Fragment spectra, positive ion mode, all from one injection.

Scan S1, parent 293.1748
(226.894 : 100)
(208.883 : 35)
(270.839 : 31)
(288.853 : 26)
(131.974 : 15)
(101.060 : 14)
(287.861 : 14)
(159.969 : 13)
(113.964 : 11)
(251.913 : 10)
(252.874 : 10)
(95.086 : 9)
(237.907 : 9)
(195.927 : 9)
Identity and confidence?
Small ions: 101.060 C5H9O2+, 95.086 C7H11+. No formula scored well. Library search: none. Retention 0.2 min.

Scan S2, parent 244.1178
(244.118 : 100) (precursor)
(226.107 : 19) (C11H16NO4+ loss of H2O)
(100.076 : 15) (C5H10NO+)
(226.143 : 9)
(184.097 : 9) (C9H14NO3+ loss of C2H4O2)
(225.160 : 9)
(98.096 : 8) (C6H12N+)
(100.112 : 6) (C6H14N+)
(81.070 : 4) (C6H9+)
(128.071 : 4) (C6H10NO2+)
(197.991 : 4)
(148.977 : 4)
(140.070 : 4) (C7H10NO2+)
(99.044 : 4) (C5H7O2+)
Annotation?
C11H18NO5+; most likely C11H17NO5 as [M+H]+. No structure assigned. Retention 0.5 min.

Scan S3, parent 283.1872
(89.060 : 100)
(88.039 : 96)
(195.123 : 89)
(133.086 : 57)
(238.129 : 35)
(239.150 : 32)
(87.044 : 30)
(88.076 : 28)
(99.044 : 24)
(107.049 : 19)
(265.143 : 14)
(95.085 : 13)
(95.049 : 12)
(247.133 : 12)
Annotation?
Precursor loses C2H7N to 238.129. Small ions: 133.086 C6H13O3+, 89.060 C4H9O2+, 88.076 C4H10NO+, 87.044 C4H7O2+. Possible markers: 133.086 (polyethylene glycol unit), 89.060 (polyethylene glycol unit). No formula scored well. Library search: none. Retention 0.6 min.

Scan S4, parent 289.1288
(289.129 : 100) (precursor)
(230.081 : 56) (C13H12NO3+ loss of CH5N3)
(135.044 : 21) (C8H7O2+)
(139.039 : 15) (C7H7O3+)
(127.039 : 10) (C6H7O3+)
(212.071 : 10) (C13H10NO2+ loss of CH7N3O)
(100.076 : 10) (C5H10NO+)
(60.056 : 8)
(123.044 : 7) (C7H7O2+)
(231.084 : 7)
(113.060 : 7) (C6H9O2+)
(151.039 : 7) (C8H7O3+)
(111.044 : 6) (C6H7O2+)
(271.120 : 6)
Identity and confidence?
C14H17N4O3+; most likely C14H16N4O3 as [M+H]+. No structure assigned. Retention 0.6 min.

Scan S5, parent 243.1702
(243.170 : 100) (precursor)
(225.160 : 34) (C12H21N2O2+ loss of H2O)
(155.070 : 33) (C8H11O3+ loss of C4H12N2)
(127.123 : 29) (C7H15N2+)
(100.112 : 24) (C6H14N+)
(139.982 : 21)
(181.049 : 20)
(140.047 : 16) (C7H8O3+•)
(193.050 : 10)
(148.977 : 9)
(165.054 : 8)
(162.998 : 8)
(113.060 : 8) (C6H9O2+)
(207.065 : 8)
What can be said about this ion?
Ion formula probably C12H23N2O3+. Retention 0.9 min.

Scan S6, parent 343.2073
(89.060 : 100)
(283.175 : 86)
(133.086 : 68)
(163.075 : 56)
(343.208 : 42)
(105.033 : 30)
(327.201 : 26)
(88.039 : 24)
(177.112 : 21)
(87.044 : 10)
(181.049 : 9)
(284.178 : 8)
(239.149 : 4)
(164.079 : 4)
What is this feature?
Small ions: 133.086 C6H13O3+, 89.060 C4H9O2+, 88.039 C3H6NO2+, 87.044 C4H7O2+. Possible markers: 133.086 (polyethylene glycol unit), 89.060 (polyethylene glycol unit). Candidate ion formulas, none certain: C13H31N2O8+, score 0.15. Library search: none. Retention 2.3 min.

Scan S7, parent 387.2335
(327.201 : 100) (C14H31O8+ loss of CH4N2O)
(89.060 : 100) (C4H9O2+)
(133.086 : 79) (C6H13O3+)
(88.039 : 28) (C3H6NO2+)
(177.112 : 23) (C8H17O4+)
(207.138 : 16) (C13H19O2+)
(95.085 : 11) (C7H11+)
(328.204 : 11)
(149.096 : 9) (C10H13O+)
(341.262 : 9)
(123.080 : 7) (C8H11O+)
(87.044 : 6) (C4H7O2+)
(189.127 : 6) (C13H17O+)
(323.251 : 5)
What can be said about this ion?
C15H35N2O9+; most likely C15H31NO9 as [M+NH4]+. No structure assigned. Retention 2.6 min.
Chance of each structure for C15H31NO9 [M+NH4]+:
  NC(=O)OCCOCCOCCOCCOCCOCCOCCO (in silico) (20%)
  something else (80%)

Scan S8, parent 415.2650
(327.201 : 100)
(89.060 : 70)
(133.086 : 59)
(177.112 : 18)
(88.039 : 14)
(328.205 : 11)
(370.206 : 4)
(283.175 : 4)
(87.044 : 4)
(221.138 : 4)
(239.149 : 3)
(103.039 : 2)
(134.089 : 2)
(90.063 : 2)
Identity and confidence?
Small ions: 133.086 C6H13O3+, 89.060 C4H9O2+, 88.039 C3H6NO2+. Possible markers: 133.086 (polyethylene glycol unit), 89.060 (polyethylene glycol unit). Candidate ion formulas, none certain: C17H39N2O9+, score 0.22. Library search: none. Retention 2.6 min.

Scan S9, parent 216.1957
(216.196 : 100) (precursor)
(198.149 : 35)
(104.071 : 19) (C4H10NO2+)
(58.065 : 9) (C3H8N+)
(135.117 : 6) (C10H15+ loss of C2H11NO2)
(152.143 : 5) (C10H18N+ loss of C2H8O2)
(170.154 : 4) (C10H20NO+ loss of C2H6O)
(153.127 : 4) (C10H17O+ loss of C2H9NO)
(57.070 : 4) (C4H9+)
(71.086 : 4) (C5H11+)
(199.151 : 3)
(69.070 : 3) (C5H9+)
(159.116 : 3)
(81.070 : 2) (C6H9+)
What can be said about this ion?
C12H26NO2+; most likely C12H25NO2 as [M+H]+. No structure assigned. Class: Carboxylic acids and derivatives. Retention 3.8 min.

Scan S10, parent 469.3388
(210.149 : 100) (C12H20NO2+)
(198.149 : 89) (C11H20NO2+)
(215.127 : 86) (C11H19O4+)
(469.340 : 61) (precursor)
(170.154 : 46) (C10H20NO+)
(89.060 : 29)
(100.112 : 21) (C6H14N+)
(272.196 : 21) (C13H26N3O3+)
(225.073 : 20)
(182.154 : 18) (C11H20NO+)
(337.212 : 16) (C18H29N2O4+)
(424.316 : 16) (C23H42N3O4+ loss of CH3NO)
(133.086 : 16)
(125.096 : 15) (C8H13O+)
What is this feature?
C24H45N4O5+; most likely C24H44N4O5 as [M+H]+. No structure assigned. Retention 4.2 min.

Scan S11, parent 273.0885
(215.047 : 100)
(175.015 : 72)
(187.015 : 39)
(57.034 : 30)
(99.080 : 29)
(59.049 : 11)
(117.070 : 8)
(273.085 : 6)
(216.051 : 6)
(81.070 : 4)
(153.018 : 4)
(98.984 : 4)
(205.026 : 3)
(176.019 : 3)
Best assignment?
Small ions: 117.070 C9H9+, 99.080 C6H11O+, 59.049 C3H7O+, 57.034 C3H5O+. Candidate ion formulas, none certain: C12H18O5P+, score 0.46; C13H18ClO4+, score 0.10. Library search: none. Retention 4.3 min.

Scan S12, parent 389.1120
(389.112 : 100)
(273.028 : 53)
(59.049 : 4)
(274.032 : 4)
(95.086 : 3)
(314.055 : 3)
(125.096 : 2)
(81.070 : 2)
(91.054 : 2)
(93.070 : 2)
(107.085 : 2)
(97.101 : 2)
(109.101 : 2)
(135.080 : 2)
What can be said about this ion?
Small ions: 95.086 C7H11+, 59.049 C3H7O+. No formula scored well. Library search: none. Retention 5.3 min.

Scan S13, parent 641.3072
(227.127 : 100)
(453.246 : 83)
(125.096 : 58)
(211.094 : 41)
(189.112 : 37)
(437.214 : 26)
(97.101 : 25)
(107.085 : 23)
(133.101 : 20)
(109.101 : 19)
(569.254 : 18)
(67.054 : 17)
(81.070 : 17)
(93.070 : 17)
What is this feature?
Small ions: 133.101 C10H13+, 125.096 C8H13O+, 109.101 C8H13+, 107.085 C8H11+, 97.101 C7H13+, 93.070 C7H9+, 81.070 C6H9+, 67.054 C5H7+. Candidate ion formulas, none certain: C37H46NaO8+, score 0.23. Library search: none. Retention 5.5 min.

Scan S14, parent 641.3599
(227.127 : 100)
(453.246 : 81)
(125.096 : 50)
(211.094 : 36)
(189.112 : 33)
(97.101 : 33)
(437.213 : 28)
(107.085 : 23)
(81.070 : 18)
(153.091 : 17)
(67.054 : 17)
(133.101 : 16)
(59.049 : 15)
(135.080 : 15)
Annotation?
Small ions: 135.080 C9H11O+, 133.101 C10H13+, 125.096 C8H13O+, 107.085 C8H11+, 97.101 C7H13+, 81.070 C6H9+, 67.054 C5H7+, 59.049 C3H7O+. No formula scored well. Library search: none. Retention 5.5 min.

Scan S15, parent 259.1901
(147.065 : 100) (C6H11O4+)
(129.054 : 76) (C6H9O3+)
(101.060 : 61) (C5H9O2+)
(111.044 : 50) (C6H7O2+)
(71.086 : 26) (C5H11+)
(57.070 : 22) (C4H9+)
(55.054 : 7) (C4H7+)
(83.049 : 7) (C5H7O+)
(148.068 : 4)
(130.058 : 2)
Best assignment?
Likely Mono(2-ethylhexyl) adipate, CCCCC(CC)COC(=O)CCCCC(=O)O or a close isomer (C14H26O4, [M+H]+). Class: Fatty Acyls. Retention 6.2 min.
Chance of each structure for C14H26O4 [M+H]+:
  Mono(2-ethylhexyl) adipate, CCCCC(CC)COC(=O)CCCCC(=O)O (27%)
  Diisobutyl adipate, CC(C)COC(=O)CCCCC(=O)OCC(C)C (4%)
  something else (69%)

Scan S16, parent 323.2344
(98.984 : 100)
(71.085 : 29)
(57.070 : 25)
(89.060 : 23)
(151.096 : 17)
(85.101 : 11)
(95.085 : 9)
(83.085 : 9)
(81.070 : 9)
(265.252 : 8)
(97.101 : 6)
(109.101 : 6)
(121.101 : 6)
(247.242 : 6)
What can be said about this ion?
Small ions: 121.101 C9H13+, 109.101 C8H13+, 97.101 C7H13+, 95.085 C7H11+, 89.060 C4H9O2+, 85.101 C6H13+, 83.085 C6H11+, 81.070 C6H9+, 71.085 C5H11+, 57.070 C4H9+. Possible markers: 89.060 (polyethylene glycol unit). Candidate ion formulas, none certain: C16H36O4P+, score 0.18. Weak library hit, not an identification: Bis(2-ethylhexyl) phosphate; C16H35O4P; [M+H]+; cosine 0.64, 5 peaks. Retention 7.0 min.

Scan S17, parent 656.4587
(100.112 : 100) (C6H14N+)
(639.432 : 59) (C33H59N4O8+ loss of NH3)
(611.436 : 47) (C32H59N4O7+ loss of CH3NO)
(327.226 : 39)
(89.060 : 35)
(299.232 : 33)
(95.085 : 29) (C7H11+)
(125.096 : 25) (C8H13O+)
(57.070 : 25) (C4H9+)
(83.086 : 24) (C6H11+)
(71.085 : 24) (C5H11+)
(137.132 : 23) (C10H17+)
(109.101 : 23) (C8H13+)
(81.070 : 22) (C6H9+)
Identity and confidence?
Ion formula probably C33H62N5O8+. Retention 7.7 min.
Chance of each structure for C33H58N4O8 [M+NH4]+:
  CC(C)CC1NC(=O)C(C(C)C)NC(=O)CC(C)COC(=O)C(CC(C)C)N(C)C(=O)C(C(C)C)NC(=O)C(C(C)C)OC1=O (38%)
  Sporidesmolide-I, CC(C)CC1N=C(O)C(C(C)C)N=C(O)C(C(C)C)OC(=O)C(CC(C)C)N(C)C(=O)C(C(C)C)N=C(O)C(C(C)C)OC1=O (5%)
  something else (57%)

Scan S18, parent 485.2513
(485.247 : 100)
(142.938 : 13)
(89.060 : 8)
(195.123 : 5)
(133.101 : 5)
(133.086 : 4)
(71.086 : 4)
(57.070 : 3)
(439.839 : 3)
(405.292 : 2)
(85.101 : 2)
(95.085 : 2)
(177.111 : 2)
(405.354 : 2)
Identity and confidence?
Small ions: 133.101 C10H13+, 133.086 C6H13O3+, 95.085 C7H11+, 89.060 C4H9O2+, 85.101 C6H13+, 71.086 C5H11+, 57.070 C4H9+. Possible markers: 133.086 (polyethylene glycol unit), 89.060 (polyethylene glycol unit). No formula scored well. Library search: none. Retention 8.1 min.

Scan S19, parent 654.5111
(311.294 : 100) (C20H39O2+)
(312.297 : 14)
(89.060 : 10)
(133.086 : 7)
(283.263 : 4) (C18H35O2+)
(87.044 : 3)
(71.085 : 3)
(59.049 : 2)
(177.111 : 2)
Which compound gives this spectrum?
Likely CCCCCCCCCCCCCCCCCC(=O)OCCOCCOCCOCCOCCOCCOCCOCCO or a close isomer (C34H68O10, [M+NH4]+). Class: Fatty Acyls. Retention 9.0 min.
Chance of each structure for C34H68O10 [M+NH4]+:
  CCCCCCCCCCCCCCCCCC(=O)OCCOCCOCCOCCOCCOCCOCCOCCO (73%)
  something else (27%)

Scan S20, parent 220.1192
(179.093 : 100) (C8H11N4O+ loss of C2H3N)
(137.082 : 56) (C6H9N4+ loss of C4H5NO)
(178.109 : 40) (C8H12N5+ loss of C2H2O)
(220.118 : 32) (precursor)
(113.060 : 30)
(136.087 : 28) (C7H10N3+ loss of C3H4N2O)
(155.933 : 24)
(110.071 : 20) (C5H8N3+)
(178.949 : 19)
(161.082 : 18) (C8H9N4+ loss of C2H5NO)
(151.098 : 16) (C7H11N4+ loss of C3H3NO)
(87.044 : 16)
(177.114 : 16)
(112.087 : 9) (C5H10N3+)
What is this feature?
Ion formula probably C10H14N5O+. Retention 9.6 min.

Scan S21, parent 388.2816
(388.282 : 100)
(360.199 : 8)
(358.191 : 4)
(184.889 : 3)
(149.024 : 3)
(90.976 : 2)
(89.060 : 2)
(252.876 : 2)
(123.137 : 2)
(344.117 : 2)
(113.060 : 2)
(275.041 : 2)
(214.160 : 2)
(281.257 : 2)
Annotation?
Small ions: 113.060 C6H9O2+, 89.060 C4H9O2+. Possible markers: 89.060 (polyethylene glycol unit). No formula scored well. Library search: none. Retention 11.7 min.

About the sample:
Source given for the study: built environment
Instrument: Q Exactive
Surface location: floor_lab
Method: C18 positive ESI Q Exactive Plus
Setting: research building
Material: cloth surface swab
Extract: 50% ethanol
Dataset: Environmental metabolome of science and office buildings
